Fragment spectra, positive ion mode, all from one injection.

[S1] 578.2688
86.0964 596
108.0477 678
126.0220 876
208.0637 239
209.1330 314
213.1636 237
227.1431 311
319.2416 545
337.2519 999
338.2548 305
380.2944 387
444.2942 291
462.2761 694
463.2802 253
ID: By mass alone: 86.0964 C5H12N+. Commonly read as 86.0964 (leucine or isoleucine immonium), though other structures fit. Eluted at 3.4 min.

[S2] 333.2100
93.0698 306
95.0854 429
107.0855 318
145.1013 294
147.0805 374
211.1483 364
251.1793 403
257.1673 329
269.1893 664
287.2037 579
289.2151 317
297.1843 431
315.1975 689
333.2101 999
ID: Losses from the precursor: CH2O2 to 287.2037. By mass alone: 145.1013 C11H13+, 107.0855 C8H11+, 95.0854 C7H11+, 93.0698 C7H9+. Eluted at 3.4 min.

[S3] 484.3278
70.0653 180 C4H8N+
81.0700 178 C6H9+
86.0973 401 C5H12N+
95.0865 197 C7H11+
107.0855 154 C8H11+
121.1012 159 C9H13+
145.1031 164
159.1167 204 C12H15+
180.1019 291 C10H14NO2+
335.2357 206 C24H31O+
353.2473 999 C24H33O2+
354.2505 272
371.2579 945 C24H35O3+
372.2613 307
ID: Ion formula probably C26H46NO7+. This ion alone may not settle the call. Estimated probability 0.89. Eluted at 3.4 min.

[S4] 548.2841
81.0700 50 C6H9+
109.1013 50 C8H13+
145.1032 60 C8H17S+
159.1167 58 C12H15+
199.1515 49 C12H23S+
213.1673 90 C13H25S+
337.2528 61 C24H33O+
355.2630 999 C24H35O2+
356.2665 310
373.2737 448 C24H37O3+
374.2772 127
397.3106 122 C24H45O2S+
415.3214 102
468.3675 48
ID: Ion formula probably C26H46NO9S+. The call may need more than this one scan. Estimated probability 0.63. Eluted at 3.8 min.

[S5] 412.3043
81.0700 358 C6H9+
95.0854 290 C7H11+
107.0855 261 C8H11+
109.1012 218 C8H13+
133.1013 203 C10H13+
145.1012 225 C11H13+
147.1169 237 C11H15+
159.1167 322 C12H15+
171.0803 204 C12H11O+
269.1894 263
341.2474 999 C23H33O2+ (H9NO3 lost)
342.2507 274
359.2584 330 C23H35O3+ (2 H2O + NH3 lost)
395.2948 299
ID: Ion formula C23H42NO5+; adduct and structure open. Likely class: Steroids and steroid derivatives. This scan alone may not settle the call. Estimated probability 0.95. Eluted at 4.0 min.

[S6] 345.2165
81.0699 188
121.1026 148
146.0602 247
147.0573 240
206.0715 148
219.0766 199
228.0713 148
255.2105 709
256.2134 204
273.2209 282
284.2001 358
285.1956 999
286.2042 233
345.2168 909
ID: Tentative formulas, best first: C20H29N2O3+ 0.25. Losses from the precursor: C2H4O2 to 285.1956. By mass alone: 121.1026 C9H13+, 81.0699 C6H9+. Eluted at 4.5 min.

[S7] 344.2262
75.0265 999 C3H7S+
81.0699 305 C6H9+
85.0284 793 C4H5O2+
92.0527 249 C3H10NS+
95.0855 240 C7H11+
109.1012 338 C8H13+
133.1029 119
147.1168 151 C11H15+
165.0914 146 C10H13O2+
189.1638 375 C14H21+
207.1743 546 C14H23O+
298.0915 193
298.2188 385 C17H32NOS+ (CH2O2 lost)
326.2149 138 C18H32NO2S+ (H2O lost)
ID: Ion C18H34NO3S+, likely [M+H]+ of C18H33NO3S; structure open. Estimated probability 0.90. Eluted at 4.7 min.

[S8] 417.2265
81.0700 407 C6H9+
93.0699 237 C7H9+
95.0855 437 C7H11+
107.0856 285 C8H11+
109.1013 337 C8H13+
119.0857 658 C9H11+
120.0891 254
121.1027 261
135.1171 344 C10H15+
197.0811 735 C10H13O4+
261.1116 553 C15H17O4+
275.1272 260 C16H19O4+
357.2787 999
358.2820 506
ID: Ion formula probably C24H33O6+. This ion alone may not settle the call. Estimated probability 0.68. Eluted at 5.0 min.

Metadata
Source: Mus musculus
Mass spectrometer: Q-Exactive
Preparation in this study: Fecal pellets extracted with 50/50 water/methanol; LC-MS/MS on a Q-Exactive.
Latitude and longitude as deposited: 32.84 N, 117.26 W
Material: feces
Dose: 8 weeks
Genotype: LDLR knockout
Setting: On counter
Treatment: room air control
Time: collection 15
Extract: 50/50 water/methanol
Medium: high-fat diet
Cage: 3
Title: Mouse Fecal Metabolites
MassIVE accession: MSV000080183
